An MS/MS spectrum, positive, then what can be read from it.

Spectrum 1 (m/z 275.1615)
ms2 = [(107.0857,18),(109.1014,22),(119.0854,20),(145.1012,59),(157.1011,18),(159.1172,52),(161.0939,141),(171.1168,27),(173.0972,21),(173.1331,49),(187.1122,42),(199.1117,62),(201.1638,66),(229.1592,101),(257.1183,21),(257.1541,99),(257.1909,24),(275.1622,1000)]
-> Fragments with one fitting formula: 119.0854 C9H11+, 109.1014 C8H13+, 107.0857 C8H11+. Retention 9.6 min.

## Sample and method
Source given for the study: environmental samples
Instrument: Q Exactive
Extract: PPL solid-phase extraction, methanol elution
Material: seawater dissolved organic matter
Method: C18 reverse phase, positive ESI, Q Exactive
Latitude and longitude as deposited: 34.85 N, 121.46 W
Study: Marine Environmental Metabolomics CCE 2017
